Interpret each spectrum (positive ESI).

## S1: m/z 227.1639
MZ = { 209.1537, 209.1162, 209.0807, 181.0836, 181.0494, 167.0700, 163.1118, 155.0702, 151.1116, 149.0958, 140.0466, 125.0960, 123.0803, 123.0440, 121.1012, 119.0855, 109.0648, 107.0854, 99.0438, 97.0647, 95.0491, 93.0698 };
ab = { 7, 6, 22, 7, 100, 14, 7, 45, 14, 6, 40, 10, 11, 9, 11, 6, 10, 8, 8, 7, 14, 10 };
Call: C13H23O3+; most likely C13H22O3 as [M+H]+. No structure assigned. tR 2.8 min.

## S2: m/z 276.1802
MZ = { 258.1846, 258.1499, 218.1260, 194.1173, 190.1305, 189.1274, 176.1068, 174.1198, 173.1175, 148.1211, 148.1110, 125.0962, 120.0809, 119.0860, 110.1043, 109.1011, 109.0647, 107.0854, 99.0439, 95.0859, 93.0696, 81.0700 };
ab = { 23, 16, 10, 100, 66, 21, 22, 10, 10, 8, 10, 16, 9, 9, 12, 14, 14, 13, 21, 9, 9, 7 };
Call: C13H26NO5+; most likely C13H25NO5 as [M+H]+. No structure assigned. A better scan would help confirm this. Estimated probability 0.77. tR 2.8 min.
Fragment ions: 81.0700 C6H9+; 93.0696 C7H9+; 95.0859 C7H11+; 99.0439 C5H7O2+; 107.0854 C8H11+; 109.0647 C7H9O+; 109.1011 C8H13+; 119.0860 C9H11+; 120.0809 C8H10N+; 148.1110 C10H14N+; 173.1175 C9H17O3+; 176.1068 C11H14NO+; 194.1173 C11H16NO2+ (loss of C2H10O3)

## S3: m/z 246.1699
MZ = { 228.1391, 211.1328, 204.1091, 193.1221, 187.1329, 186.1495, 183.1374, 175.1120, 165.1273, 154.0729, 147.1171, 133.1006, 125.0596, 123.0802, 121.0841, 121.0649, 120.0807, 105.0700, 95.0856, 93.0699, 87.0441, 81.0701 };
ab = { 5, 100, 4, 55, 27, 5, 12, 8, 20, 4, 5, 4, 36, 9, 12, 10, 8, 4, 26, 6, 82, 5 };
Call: C12H24NO4+; most likely C12H20O4 as [M+NH4]+. No structure assigned. Estimated probability 0.97. tR 2.8 min.
Fragment ions: 81.0701 C6H9+; 87.0441 C4H7O2+; 93.0699 C7H9+; 95.0856 C7H11+; 121.0649 C8H9O+; 125.0596 C7H9O2+; 147.1171 C11H15+ (loss of CH9NO4); 165.1273 C11H17O+ (loss of CH7NO3); 175.1120 C12H15O+ (loss of H9NO3); 183.1374 C11H19O2+ (loss of CH5NO2); 186.1495 C10H20NO2+ (loss of C2H4O2); 187.1329 C10H19O3+ (loss of C2H5NO); 193.1221 C12H17O2+ (loss of 2 H2O + NH3); 211.1328 C12H19O3+ (loss of H2O + NH3)

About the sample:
Study organism: Homo sapiens
Instrument: Q Exactive
Extract: ethanol
Material: surface swab
Setting: house
Study: Homechem LCMS data
Keywords: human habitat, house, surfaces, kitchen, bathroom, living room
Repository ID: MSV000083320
